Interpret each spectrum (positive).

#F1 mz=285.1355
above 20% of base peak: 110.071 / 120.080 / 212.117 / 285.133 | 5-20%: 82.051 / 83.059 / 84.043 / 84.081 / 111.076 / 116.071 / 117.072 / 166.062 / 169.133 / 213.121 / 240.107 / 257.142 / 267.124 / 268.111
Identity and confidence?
[M+H]+ of C15H16N4O2; a weak lead is CYCLO(-HIS-PHE), O=C1NC(Cc2cnc[nH]2)C(=O)NC1Cc1ccccc1 or something close to it. Class: Carboxylic acids and derivatives. Elutes at 109 s.
Peaks: 84.081 = C5H10N+; 110.071 = C5H8N3+; 116.071 = C5H10NO2+; 120.080 = C8H10N+; 166.062 = C7H8N3O2+; 267.124 = C15H15N4O+ loss of H2O; 285.133 = C15H17N4O2+ (precursor)
Candidates for C15H16N4O2 [M+H]+, with the chance of each: CYCLO(-HIS-PHE), O=C1NC(Cc2cnc[nH]2)C(=O)NC1Cc1ccccc1 (0.59); none of these (0.41)

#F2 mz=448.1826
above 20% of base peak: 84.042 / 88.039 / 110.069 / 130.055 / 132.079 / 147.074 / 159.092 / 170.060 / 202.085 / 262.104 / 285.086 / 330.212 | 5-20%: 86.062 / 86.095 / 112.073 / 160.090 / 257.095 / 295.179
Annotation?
Ion formula probably C20H26N5O7+. Elutes at 109 s.
Peaks: 88.039 = C3H6NO2+; 159.092 = C10H11N2+; 170.060 = C11H8NO+; 202.085 = C12H12NO2+; 262.104 = C9H16N3O6+; 285.086 = C15H13N2O4+
Candidates for C20H25N5O7 [M+H]+, with the chance of each: NC(=O)CCC(NC(=O)C(CC(=O)O)NC(=O)C(N)Cc1c[nH]c2ccccc12)C(=O)O (0.21); NC(=O)CC(NC(=O)C(CCC(=O)O)NC(=O)C(N)Cc1c[nH]c2ccccc12)C(=O)O (0.07); NC(=O)CCC(NC(=O)C(Cc1c[nH]c2ccccc12)NC(=O)C(N)CC(=O)O)C(=O)O (0.05); none of these (0.67)

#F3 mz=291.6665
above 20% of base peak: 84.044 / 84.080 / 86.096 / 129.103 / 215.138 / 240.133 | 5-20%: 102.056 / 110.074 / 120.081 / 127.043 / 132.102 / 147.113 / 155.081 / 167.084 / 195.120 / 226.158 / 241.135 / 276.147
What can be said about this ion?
Small ions: 86.096 C5H12N+, 84.080 C5H10N+, 84.044 C4H6NO+. Possible markers: 86.096 (leucine or isoleucine immonium), 84.080 (lysine or pipecolate immonium), 84.044 (glutamate or glutamine fragment). Formula: undetermined. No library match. Elutes at 111 s.

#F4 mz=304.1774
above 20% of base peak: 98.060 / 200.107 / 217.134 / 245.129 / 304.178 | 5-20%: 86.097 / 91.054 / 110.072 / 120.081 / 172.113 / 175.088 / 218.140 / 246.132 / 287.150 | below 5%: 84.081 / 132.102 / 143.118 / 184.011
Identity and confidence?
Likely N=C(N)NCCCC1NC(=O)C(Cc2ccccc2)NC1=O or a close isomer (C15H21N5O2, [M+H]+). Class: Carboxylic acids and derivatives. Elutes at 112 s.
Peaks: 84.081 = C5H10N+; 86.097 = C5H12N+; 91.054 = C7H7+; 98.060 = C5H8NO+; 120.081 = C8H10N+; 132.102 = C6H14NO2+; 143.118 = C7H15N2O+; 200.107 = C13H14NO+; 217.134 = C13H17N2O+ loss of C2H5N3O; 245.129 = C14H17N2O2+ loss of CH5N3; 287.150 = C15H19N4O2+ loss of NH3; 304.178 = C15H22N5O2+ (precursor)
Candidates for C15H21N5O2 [M+H]+, with the chance of each: N=C(N)NCCCC1NC(=O)C(Cc2ccccc2)NC1=O (0.74); none of these (0.26)

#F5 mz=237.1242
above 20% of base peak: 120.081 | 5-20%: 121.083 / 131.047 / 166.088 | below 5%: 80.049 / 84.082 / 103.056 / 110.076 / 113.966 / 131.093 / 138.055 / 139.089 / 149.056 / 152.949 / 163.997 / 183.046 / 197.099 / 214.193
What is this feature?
Likely formula C12H16N2O3 ([M+H]+, ion C12H17N2O3+). Class: Carboxylic acids and derivatives. A better scan would help confirm this. Elutes at 112 s.
Peaks: 120.081 = C8H10N+
Candidates for C12H16N2O3 [M+H]+, with the chance of each: Ala-phe, CC(N)C(=O)NC(Cc1ccccc1)C(=O)O (0.15); none of these (0.85)

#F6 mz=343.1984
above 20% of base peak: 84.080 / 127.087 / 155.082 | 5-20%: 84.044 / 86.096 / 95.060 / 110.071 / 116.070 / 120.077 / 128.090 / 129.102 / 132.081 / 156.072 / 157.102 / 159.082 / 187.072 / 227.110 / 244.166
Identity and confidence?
Ion formula probably C15H27N4O5+. A better scan would help confirm this. Elutes at 112 s.
Peaks: 84.044 = C4H6NO+; 84.080 = C5H10N+; 86.096 = C5H12N+; 95.060 = C5H7N2+; 110.071 = C5H8N3+; 116.070 = C5H10NO2+; 120.077 = C3H10N3O2+; 127.087 = C6H11N2O+; 129.102 = C6H13N2O+; 132.081 = C9H10N+; 155.082 = C7H11N2O2+; 157.102 = C12H13+; 244.166 = C11H22N3O3+ loss of C4H5NO2

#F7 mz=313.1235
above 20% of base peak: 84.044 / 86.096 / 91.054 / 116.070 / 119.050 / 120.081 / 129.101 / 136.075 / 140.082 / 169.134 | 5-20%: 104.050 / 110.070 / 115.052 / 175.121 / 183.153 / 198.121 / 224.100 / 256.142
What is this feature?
Small ions: 116.070 C5H10NO2+, 104.050 C7H6N+, 91.054 C7H7+, 86.096 C5H12N+, 84.044 C4H6NO+. Possible markers: 91.054 (benzyl or tropylium), 86.096 (leucine or isoleucine immonium), 84.044 (glutamate or glutamine fragment). Ranked ion formulas (unconfirmed): C10H21N2O9+, score 0.12. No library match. Elutes at 113 s.

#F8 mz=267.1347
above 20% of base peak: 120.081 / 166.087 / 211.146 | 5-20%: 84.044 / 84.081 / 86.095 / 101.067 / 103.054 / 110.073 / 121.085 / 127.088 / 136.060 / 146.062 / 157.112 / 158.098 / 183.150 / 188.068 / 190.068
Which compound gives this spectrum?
[M+H]+ of C13H18N2O4; a weak lead is H-Thr-Phe-OH, CC(O)C(N)C(=O)NC(Cc1ccccc1)C(=O)O or something close to it. Class: Carboxylic acids and derivatives. A better scan would help confirm this. Elutes at 115 s.
Peaks: 84.044 = C4H6NO+; 84.081 = C5H10N+; 86.095 = C5H12N+; 103.054 = C8H7+; 120.081 = C8H10N+; 136.060 = C4H10NO4+; 166.087 = C9H12NO2+; 183.150 = C10H19N2O+ loss of C3O3
Candidates for C13H18N2O4 [M+H]+, with the chance of each: H-Thr-Phe-OH, CC(O)C(N)C(=O)NC(Cc1ccccc1)C(=O)O (0.12); none of these (0.88)

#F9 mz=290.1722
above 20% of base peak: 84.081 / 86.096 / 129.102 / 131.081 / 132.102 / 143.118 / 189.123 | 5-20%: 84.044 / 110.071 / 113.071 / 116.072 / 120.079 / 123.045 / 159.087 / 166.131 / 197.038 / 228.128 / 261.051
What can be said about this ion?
Likely formula C12H23N3O5 ([M+H]+, ion C12H24N3O5+). Elutes at 119 s.
Peaks: 84.044 = C4H6NO+; 84.081 = C5H10N+; 86.096 = C5H12N+; 110.071 = C5H8N3+; 113.071 = C5H9N2O+; 129.102 = C6H13N2O+; 131.081 = C5H11N2O2+; 132.102 = C6H14NO2+; 143.118 = C7H15N2O+; 189.123 = C8H17N2O3+
Candidates for C12H23N3O5 [M+H]+, with the chance of each: Thr-Gly-Ile, CCC(C)C(NC(=O)CNC(=O)C(N)C(C)O)C(=O)O (0.06); Thr-Gly-Leu, CC(C)CC(NC(=O)CNC(=O)C(N)C(C)O)C(=O)O (0.05); none of these (0.89)

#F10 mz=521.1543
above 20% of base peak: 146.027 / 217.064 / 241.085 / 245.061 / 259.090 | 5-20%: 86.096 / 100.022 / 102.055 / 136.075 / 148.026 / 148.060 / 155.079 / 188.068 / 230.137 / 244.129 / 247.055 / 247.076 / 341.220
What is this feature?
Small ions: 102.055 C4H8NO2+, 86.096 C5H12N+. Formula: undetermined. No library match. Elutes at 119 s.

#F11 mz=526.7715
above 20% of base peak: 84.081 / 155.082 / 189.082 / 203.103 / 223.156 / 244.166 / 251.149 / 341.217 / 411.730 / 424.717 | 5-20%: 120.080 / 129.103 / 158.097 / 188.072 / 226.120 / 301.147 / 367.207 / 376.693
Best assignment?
Small ions: 158.097 C11H12N+, 120.080 C8H10N+, 84.081 C5H10N+. Possible markers: 120.080 (phenylalanine immonium), 84.081 (lysine or pipecolate immonium). Formula: undetermined. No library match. Elutes at 119 s.

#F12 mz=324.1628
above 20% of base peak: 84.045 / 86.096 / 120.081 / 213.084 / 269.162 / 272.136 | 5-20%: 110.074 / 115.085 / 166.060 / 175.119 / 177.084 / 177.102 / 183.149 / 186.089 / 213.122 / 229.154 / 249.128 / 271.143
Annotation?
Small ions: 120.081 C8H10N+, 86.096 C5H12N+, 84.045 C4H6NO+. Possible markers: 120.081 (phenylalanine immonium), 86.096 (leucine or isoleucine immonium), 84.045 (glutamate or glutamine fragment). Formula: undetermined. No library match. Elutes at 120 s.

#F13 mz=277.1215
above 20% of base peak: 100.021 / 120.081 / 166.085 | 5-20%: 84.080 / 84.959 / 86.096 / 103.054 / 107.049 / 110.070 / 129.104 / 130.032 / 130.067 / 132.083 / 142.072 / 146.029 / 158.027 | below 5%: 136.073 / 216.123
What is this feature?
Small ions: 120.081 C8H10N+, 110.070 C5H8N3+, 103.054 C8H7+, 86.096 C5H12N+, 84.080 C5H10N+. Possible markers: 120.081 (phenylalanine immonium). Ranked ion formulas (unconfirmed): C11H21N2O4S+, score 0.41. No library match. Elutes at 121 s.

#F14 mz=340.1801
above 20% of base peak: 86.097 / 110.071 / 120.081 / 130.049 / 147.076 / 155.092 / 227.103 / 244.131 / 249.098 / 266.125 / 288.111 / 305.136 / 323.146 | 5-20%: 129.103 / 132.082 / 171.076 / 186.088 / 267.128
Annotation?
Small ions: 155.092 C6H11N4O+, 130.049 C5H8NO3+, 120.081 C8H10N+, 86.097 C5H12N+. Possible markers: 120.081 (phenylalanine immonium), 86.097 (leucine or isoleucine immonium). Formula: undetermined. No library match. Elutes at 121 s.

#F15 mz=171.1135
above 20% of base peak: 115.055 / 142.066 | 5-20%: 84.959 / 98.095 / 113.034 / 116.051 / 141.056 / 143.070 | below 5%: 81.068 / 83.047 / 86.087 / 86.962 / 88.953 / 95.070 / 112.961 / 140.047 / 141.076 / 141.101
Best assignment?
Ion formula probably C8H15N2O2+. Much of the strong signal is not assigned to this ion. Elutes at 122 s.

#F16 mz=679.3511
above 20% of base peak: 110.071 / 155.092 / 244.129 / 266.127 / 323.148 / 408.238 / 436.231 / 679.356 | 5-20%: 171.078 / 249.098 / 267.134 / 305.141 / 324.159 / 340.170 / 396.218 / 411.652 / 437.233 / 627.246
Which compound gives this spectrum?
Ion formula probably C29H47N10O9+. Elutes at 122 s.
Peaks: 110.071 = C5H8N3+; 155.092 = C6H11N4O+; 171.078 = C10H9N3+•; 244.129 = C10H18N3O4+; 324.159 = C20H22NO3+; 679.356 = C29H47N10O9+ (precursor)
Candidates for C29H46N10O9 [M+H]+, with the chance of each: CC(C)CC(NC(=O)CNC(=O)C(CCC(N)=O)NC(=O)C(N)Cc1cnc[nH]1)C(=O)N1CCCC1C(=O)NC(CCC(N)=O)C(=O)O (0.39); none of these (0.61)

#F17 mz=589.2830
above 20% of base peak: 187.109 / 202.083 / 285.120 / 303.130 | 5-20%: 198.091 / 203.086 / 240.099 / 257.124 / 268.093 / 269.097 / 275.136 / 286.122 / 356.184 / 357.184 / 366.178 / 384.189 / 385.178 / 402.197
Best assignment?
Ion formula probably C24H41N6O11+. This spectrum alone may not be enough to confirm it. Elutes at 123 s.
Peaks: 187.109 = C8H15N2O3+; 198.091 = C13H12NO+; 202.083 = C7H12N3O4+; 268.093 = C11H14N3O5+; 285.120 = C11H17N4O5+; 356.184 = C21H26NO4+; 385.178 = C21H25N2O5+

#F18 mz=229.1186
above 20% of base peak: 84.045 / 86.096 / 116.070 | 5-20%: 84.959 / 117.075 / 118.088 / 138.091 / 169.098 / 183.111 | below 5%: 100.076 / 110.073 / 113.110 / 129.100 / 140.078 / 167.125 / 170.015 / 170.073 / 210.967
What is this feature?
Likely formula C10H16N2O4 ([M+H]+, ion C10H17N2O4+). Class: Carboxylic acids and derivatives. Elutes at 123 s.
Peaks: 84.045 = C4H6NO+; 86.096 = C5H12N+; 116.070 = C5H10NO2+; 138.091 = C8H12NO+ loss of C2H5NO3

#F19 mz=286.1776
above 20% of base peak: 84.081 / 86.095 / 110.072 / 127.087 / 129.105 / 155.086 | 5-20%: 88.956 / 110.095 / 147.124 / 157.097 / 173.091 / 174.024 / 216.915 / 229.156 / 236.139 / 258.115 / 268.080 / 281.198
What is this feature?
Likely formula C13H23N3O4 ([M+H]+, ion C13H24N3O4+). A better scan would help confirm this. Elutes at 123 s.
Peaks: 84.081 = C5H10N+; 110.072 = C5H8N3+; 110.095 = C7H12N+; 127.087 = C6H11N2O+; 155.086 = C12H11+; 157.097 = C7H13N2O2+; 173.091 = C7H13N2O3+; 236.139 = C12H18N3O2+ loss of CH6O2
Candidates for C13H23N3O4 [M+H]+, with the chance of each: Gly-Pro-Ile, CCC(C)C(NC(=O)C1CCCN1C(=O)CN)C(=O)O (0.12); Gly-Pro-Leu, CC(C)CC(NC(=O)C1CCCN1C(=O)CN)C(=O)O (0.09); Gly-Ile-Pro, CCC(C)C(NC(=O)CN)C(=O)N1CCCC1C(=O)O (0.03); none of these (0.76)

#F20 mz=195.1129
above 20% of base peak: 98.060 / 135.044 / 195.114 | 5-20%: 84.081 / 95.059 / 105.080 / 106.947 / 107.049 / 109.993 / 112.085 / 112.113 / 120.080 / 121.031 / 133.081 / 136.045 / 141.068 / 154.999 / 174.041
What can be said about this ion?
Composition C10H15N2O2+; not identified further. A better scan would help confirm this. Elutes at 124 s.
Peaks: 84.081 = C5H10N+; 98.060 = C5H8NO+ loss of C5H7NO; 107.049 = C7H7O+ loss of C3H8N2O; 120.080 = C8H10N+ loss of C2H5NO2; 135.044 = C8H7O2+ loss of C2H8N2; 195.114 = C10H15N2O2+ (precursor)

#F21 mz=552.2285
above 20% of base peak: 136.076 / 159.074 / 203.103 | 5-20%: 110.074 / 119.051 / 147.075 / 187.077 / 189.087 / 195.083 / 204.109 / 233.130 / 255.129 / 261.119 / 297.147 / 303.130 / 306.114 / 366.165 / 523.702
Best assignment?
Likely formula C24H33N5O10 ([M+H]+, ion C24H34N5O10+). Class: Polypeptides. A better scan would help confirm this. Elutes at 125 s.
Peaks: 136.076 = C8H10NO+; 147.075 = C5H11N2O3+; 189.087 = C7H13N2O4+; 203.103 = C8H15N2O4+; 255.129 = C7H19N4O6+; 261.119 = C9H17N4O5+; 306.114 = C7H20N3O10+; 366.165 = C17H24N3O6+
Candidates for C24H33N5O10 [M+H]+, with the chance of each: CC(NC(=O)C(N)CC(=O)O)C(=O)NC(Cc1ccc(O)cc1)C(=O)N1CCCC1C(=O)NC(CO)C(=O)O (0.49); none of these (0.51)

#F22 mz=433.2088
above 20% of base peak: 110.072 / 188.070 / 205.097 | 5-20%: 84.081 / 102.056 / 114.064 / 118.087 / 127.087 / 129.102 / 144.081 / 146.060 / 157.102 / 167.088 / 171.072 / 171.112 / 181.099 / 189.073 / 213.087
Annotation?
Likely formula C21H28N4O6 ([M+H]+, ion C21H29N4O6+). A better scan would help confirm this. Elutes at 125 s.
Peaks: 84.081 = C5H10N+; 118.087 = C5H12NO2+; 127.087 = C6H11N2O+; 129.102 = C6H13N2O+; 144.081 = C10H10N+; 146.060 = C9H8NO+; 171.112 = C8H15N2O2+; 188.070 = C11H10NO2+; 205.097 = C11H13N2O2+; 213.087 = C9H13N2O4+

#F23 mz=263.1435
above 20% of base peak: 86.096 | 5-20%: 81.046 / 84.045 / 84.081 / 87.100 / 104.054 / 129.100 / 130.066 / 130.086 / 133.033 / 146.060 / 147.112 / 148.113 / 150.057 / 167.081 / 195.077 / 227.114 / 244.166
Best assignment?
Likely formula C11H22N2O3S ([M+H]+, ion C11H23N2O3S+). Class: Carboxylic acids and derivatives. Elutes at 126 s.
Peaks: 84.045 = C4H6NO+; 84.081 = C5H10N+; 86.096 = C5H12N+; 104.054 = C4H10NS+; 130.086 = C6H12NO2+; 133.033 = C5H9O2S+; 147.112 = C6H15N2O2+; 167.081 = C8H11N2O2+ loss of C3H12OS

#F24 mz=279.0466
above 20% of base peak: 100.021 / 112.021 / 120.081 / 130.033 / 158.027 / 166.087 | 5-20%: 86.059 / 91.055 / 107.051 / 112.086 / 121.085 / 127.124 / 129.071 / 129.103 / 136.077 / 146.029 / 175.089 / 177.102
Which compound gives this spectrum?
Small ions: 91.055 C7H7+, 86.059 C4H8NO+. Ranked ion formulas (unconfirmed): C9H15N2O4S2+, score 0.19. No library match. Elutes at 126 s.

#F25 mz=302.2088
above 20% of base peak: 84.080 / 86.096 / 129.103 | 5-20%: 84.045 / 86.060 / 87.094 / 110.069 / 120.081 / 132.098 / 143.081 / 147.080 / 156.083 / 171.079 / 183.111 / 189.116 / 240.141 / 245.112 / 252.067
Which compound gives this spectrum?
Ion formula probably C14H28N3O4+. A better scan would help confirm this. Elutes at 127 s.
Peaks: 84.045 = C4H6NO+; 84.080 = C5H10N+; 86.060 = C4H8NO+; 86.096 = C5H12N+; 120.081 = C8H10N+; 143.081 = C6H11N2O2+; 147.080 = C10H11O+
Candidates for C14H27N3O4 [M+H]+, with the chance of each: Leu-Gly-Ile, CCC(C)C(NC(=O)CNC(=O)C(N)CC(C)C)C(=O)O (0.11); Gly-Ile-Ile, CCC(C)C(NC(=O)C(NC(=O)CN)C(C)CC)C(=O)O (0.07); Leu-Ile-Gly, CCC(C)C(NC(=O)C(N)CC(C)C)C(=O)NCC(=O)O (0.07); Ile-Gly-Ile, CCC(C)C(N)C(=O)NCC(=O)NC(C(=O)O)C(C)CC (0.06); CC(C)CC(N)C(=O)NCC(=O)NC(CC(C)C)C(=O)O (0.04); none of these (0.65)

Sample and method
Instrument: maXis
Study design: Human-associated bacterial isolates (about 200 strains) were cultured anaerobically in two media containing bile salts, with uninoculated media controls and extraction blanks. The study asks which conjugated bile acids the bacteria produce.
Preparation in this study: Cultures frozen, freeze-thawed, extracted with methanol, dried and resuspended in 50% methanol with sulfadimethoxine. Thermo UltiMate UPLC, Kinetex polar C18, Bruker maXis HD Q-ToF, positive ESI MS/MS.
Run type: medium control
Strain: Propionibacterium acnes HL030PA2
Extract: methanol
Time: 72 h anaerobic incubation
Medium: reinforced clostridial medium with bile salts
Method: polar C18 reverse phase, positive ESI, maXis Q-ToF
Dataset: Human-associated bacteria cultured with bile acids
